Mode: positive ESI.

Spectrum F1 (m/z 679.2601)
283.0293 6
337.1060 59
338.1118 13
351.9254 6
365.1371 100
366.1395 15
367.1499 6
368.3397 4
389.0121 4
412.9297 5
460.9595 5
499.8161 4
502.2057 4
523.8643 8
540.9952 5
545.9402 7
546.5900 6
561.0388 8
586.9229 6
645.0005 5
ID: Formula candidates: C33H43O15+ (54% of fragment height). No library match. RT = 0.1 min

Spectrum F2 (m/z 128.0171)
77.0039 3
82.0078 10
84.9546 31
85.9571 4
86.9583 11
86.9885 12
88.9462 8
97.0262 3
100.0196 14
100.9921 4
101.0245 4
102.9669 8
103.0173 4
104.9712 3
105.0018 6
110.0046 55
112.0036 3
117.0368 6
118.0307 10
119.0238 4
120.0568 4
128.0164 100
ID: [M+H]+ of C5H5NOS; best candidate, uncertain: Pyrithione, On1ccccc1=S. RT = 0.2 min

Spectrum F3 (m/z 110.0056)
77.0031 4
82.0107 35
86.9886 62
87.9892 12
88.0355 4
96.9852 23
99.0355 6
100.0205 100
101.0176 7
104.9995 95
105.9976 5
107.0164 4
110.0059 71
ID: Ion formula C5H4NS+; adduct and structure open. Another ion of the same compound would help confirm this. Much of the strong signal is not assigned to this ion. RT = 0.2 min

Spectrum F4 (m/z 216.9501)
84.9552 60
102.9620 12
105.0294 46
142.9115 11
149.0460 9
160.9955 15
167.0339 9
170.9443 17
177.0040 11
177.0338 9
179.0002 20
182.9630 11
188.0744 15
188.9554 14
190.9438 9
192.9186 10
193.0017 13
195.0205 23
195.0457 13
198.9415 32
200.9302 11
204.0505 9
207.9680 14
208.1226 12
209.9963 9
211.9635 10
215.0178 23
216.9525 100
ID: Precursor loses CO to 188.9554, H2S to 182.9630, CH2O2 to 170.9443. No formula scored well. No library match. RT = 0.2 min

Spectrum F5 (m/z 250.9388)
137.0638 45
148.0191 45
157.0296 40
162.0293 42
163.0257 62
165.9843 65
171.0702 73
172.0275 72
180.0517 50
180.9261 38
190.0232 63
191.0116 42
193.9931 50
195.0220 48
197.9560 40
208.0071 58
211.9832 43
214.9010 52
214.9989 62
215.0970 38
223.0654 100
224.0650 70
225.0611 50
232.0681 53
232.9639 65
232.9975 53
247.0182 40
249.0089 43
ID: Likely inorganic or metal-containing ion. A better scan would help confirm this. Estimated probability 0.78. RT = 0.2 min

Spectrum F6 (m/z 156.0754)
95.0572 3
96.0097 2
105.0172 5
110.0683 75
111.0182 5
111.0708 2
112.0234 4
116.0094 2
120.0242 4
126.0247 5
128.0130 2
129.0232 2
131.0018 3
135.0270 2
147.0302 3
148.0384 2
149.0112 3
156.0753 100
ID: Ion formula C6H10N3O2+; adduct and structure open. A better scan would help confirm this. RT = 0.2 min

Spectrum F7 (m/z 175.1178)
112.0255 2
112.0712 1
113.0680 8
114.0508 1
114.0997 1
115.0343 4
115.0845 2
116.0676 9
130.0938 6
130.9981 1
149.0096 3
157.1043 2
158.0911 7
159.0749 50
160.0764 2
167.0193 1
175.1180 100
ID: Precursor loses NH3 to 158.0911. Ion formula C6H15N4O2+; adduct and structure open. RT = 0.2 min

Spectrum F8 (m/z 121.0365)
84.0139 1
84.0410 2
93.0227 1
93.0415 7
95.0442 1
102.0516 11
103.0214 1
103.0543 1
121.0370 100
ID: Precursor loses CO to 93.0415. Ion formula probably C4H6N2NaO+. Another ion of the same compound would help confirm this. RT = 0.3 min

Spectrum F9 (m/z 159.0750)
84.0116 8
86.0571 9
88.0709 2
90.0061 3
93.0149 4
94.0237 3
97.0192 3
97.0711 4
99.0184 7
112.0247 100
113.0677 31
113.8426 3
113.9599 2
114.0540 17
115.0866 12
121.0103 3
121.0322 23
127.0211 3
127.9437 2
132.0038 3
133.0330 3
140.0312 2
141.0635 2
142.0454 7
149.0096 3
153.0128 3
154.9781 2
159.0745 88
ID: Precursor loses CH3NO to 114.0540. By mass alone: 115.0866 C5H11N2O+. No formula scored well. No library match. RT = 0.3 min

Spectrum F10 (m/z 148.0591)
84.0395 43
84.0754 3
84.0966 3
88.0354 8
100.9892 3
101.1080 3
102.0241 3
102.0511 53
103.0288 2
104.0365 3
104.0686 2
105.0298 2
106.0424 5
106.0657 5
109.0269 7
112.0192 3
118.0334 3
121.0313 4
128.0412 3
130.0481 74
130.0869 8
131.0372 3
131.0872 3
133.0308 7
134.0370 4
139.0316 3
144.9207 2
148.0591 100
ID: Precursor loses H2O to 130.0481. Ion formula C5H10NO4+; adduct and structure open. A better scan would help confirm this. RT = 0.3 min

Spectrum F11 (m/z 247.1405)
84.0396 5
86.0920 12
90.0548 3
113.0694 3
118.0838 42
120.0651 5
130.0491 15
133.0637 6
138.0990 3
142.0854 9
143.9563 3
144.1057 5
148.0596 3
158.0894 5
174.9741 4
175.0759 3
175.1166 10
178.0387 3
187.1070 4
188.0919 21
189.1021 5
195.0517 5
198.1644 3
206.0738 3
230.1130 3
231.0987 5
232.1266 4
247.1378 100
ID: C9H19N4O4+; most likely C9H18N4O4 as [M+H]+. No structure assigned. A better scan would help confirm this. Estimated probability 0.78. RT = 0.3 min.
Candidates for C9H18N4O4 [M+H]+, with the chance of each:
CC(O)C(=O)NC(CCCNC(=N)N)C(=O)O (in silico) 0.15
none of these 0.85

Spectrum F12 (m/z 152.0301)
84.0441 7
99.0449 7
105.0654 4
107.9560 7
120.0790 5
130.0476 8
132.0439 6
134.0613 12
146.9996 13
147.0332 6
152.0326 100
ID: Ion formula C5H7NNaO3+; adduct and structure open. Another ion of the same compound would help confirm this. RT = 0.3 min

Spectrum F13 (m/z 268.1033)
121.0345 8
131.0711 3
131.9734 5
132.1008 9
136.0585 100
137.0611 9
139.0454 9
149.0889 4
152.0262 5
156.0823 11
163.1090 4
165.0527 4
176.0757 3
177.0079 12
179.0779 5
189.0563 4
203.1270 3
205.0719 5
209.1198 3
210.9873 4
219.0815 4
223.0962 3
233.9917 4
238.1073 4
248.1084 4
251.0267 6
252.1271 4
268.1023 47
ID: Ion formula probably C10H14N5O4+. Estimated probability 0.68. RT = 0.4 min.
Candidates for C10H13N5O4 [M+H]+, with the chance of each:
Adenosine, Nc1ncnc2c1ncn2C1OC(CO)C(O)C1O 0.26
none of these 0.74

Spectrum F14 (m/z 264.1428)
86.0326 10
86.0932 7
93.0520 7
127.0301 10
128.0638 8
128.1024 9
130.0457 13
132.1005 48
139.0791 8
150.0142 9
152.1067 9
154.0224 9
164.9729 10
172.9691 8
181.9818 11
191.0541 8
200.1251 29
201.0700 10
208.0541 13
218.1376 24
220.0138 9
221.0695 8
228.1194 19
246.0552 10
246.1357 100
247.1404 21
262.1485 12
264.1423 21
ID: Precursor loses 2 H2O to 228.1194, CH2O2 to 218.1376, CH2O2 + H2O to 200.1251, C5H8O4 to 132.1005. Ion formula probably C11H22NO6+. A better scan would help confirm this. RT = 0.4 min

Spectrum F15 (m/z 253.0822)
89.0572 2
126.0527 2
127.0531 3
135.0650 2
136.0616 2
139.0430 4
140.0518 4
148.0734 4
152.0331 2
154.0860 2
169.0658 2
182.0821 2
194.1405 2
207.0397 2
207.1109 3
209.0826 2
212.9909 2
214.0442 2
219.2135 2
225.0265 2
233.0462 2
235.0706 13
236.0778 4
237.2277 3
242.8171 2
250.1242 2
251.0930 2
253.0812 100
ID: Precursor loses H2O to 235.0706, C2H6O to 207.0397. No formula scored well. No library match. RT = 0.5 min

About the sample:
Source: Homo sapiens
Mass spectrometer: maXis
Clinical group: healthy
Material: skin
Project: DrugMetabolism
Accession: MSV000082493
